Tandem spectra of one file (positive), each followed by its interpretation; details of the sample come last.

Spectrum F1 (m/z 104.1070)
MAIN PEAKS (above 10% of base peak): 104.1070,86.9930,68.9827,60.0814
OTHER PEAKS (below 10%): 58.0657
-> Composition C5H14NO+; not identified further. Observed at 1.1 min.

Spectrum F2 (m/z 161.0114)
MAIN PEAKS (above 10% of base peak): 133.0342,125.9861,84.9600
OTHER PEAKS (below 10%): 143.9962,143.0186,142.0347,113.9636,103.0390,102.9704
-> Reads as inorganic or metal-containing ion. A better scan would help confirm this. (p = 0.78). Observed at 1.1 min.

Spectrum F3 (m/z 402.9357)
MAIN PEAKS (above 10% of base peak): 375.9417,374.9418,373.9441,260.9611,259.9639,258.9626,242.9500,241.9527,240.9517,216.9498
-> Reads as inorganic or metal-containing ion. (p = 0.80). Observed at 1.1 min.

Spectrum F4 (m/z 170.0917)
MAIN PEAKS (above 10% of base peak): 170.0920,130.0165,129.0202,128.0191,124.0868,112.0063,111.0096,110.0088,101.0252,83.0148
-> Composition C7H12N3O2+; not identified further. A better scan would help confirm this. Some main peaks are unassigned, so the spectrum may be mixed. Observed at 1.1 min.

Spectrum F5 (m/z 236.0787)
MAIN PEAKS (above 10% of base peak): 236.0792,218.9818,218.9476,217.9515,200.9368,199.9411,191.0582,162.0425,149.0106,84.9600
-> Composition C9H15KN3O2+; not identified further. This ion alone may not settle the call. Some main peaks are unassigned, so the spectrum may be mixed. Observed at 1.1 min.

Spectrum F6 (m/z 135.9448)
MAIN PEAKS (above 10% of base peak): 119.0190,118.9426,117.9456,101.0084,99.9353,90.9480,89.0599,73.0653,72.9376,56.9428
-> Probably not a sample metabolite as such: iron adduct ion, FeCH4O4+. (p = 0.97). Observed at 1.1 min.

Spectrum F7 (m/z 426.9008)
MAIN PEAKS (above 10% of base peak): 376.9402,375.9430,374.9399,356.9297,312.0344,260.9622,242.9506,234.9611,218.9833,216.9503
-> Reads as inorganic or metal-containing ion. (p = 0.80). Observed at 1.1 min.

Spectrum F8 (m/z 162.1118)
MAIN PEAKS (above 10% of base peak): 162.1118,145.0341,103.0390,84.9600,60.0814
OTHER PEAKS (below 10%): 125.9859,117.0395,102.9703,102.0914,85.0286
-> Composition C7H16NO3+; not identified further. Observed at 1.2 min.

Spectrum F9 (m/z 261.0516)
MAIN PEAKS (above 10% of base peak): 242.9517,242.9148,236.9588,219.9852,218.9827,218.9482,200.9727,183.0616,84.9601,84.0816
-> Reads as inorganic or metal-containing ion. (p = 0.80). Observed at 1.2 min.

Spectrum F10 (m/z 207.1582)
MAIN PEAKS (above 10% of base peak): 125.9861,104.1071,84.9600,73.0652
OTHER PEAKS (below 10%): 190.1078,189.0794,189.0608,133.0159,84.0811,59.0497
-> Composition C10H23O4+; not identified further. A better scan would help confirm this. Some main peaks are unassigned, so the spectrum may be mixed. Observed at 1.2 min.

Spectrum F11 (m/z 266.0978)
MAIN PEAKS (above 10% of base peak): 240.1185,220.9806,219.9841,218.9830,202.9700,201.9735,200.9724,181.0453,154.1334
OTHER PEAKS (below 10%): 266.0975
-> No annotation. Observed at 1.2 min.

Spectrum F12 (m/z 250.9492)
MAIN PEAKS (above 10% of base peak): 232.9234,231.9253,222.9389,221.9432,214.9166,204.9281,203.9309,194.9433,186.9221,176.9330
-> Reads as inorganic or metal-containing ion. (p = 0.80). Observed at 1.2 min.

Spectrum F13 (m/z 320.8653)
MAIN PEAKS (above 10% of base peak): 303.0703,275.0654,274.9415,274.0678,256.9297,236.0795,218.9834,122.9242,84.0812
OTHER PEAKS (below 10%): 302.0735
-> Reads as inorganic or metal-containing ion. A better scan would help confirm this. (p = 0.51). Observed at 1.2 min.

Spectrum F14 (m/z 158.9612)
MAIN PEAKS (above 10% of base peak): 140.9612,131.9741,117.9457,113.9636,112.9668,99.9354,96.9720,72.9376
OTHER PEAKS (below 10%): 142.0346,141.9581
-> Reads as inorganic or metal-containing ion. (p = 0.80). Observed at 1.2 min.

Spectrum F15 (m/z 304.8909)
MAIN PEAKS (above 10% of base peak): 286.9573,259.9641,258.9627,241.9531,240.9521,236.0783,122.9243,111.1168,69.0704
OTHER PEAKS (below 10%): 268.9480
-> Reads as inorganic or metal-containing ion. (p = 0.80). Observed at 1.2 min.

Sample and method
The study covers: Bacteria, Fungi
Instrument: Q Exactive Plus
Material: building material coupon swab
Setting: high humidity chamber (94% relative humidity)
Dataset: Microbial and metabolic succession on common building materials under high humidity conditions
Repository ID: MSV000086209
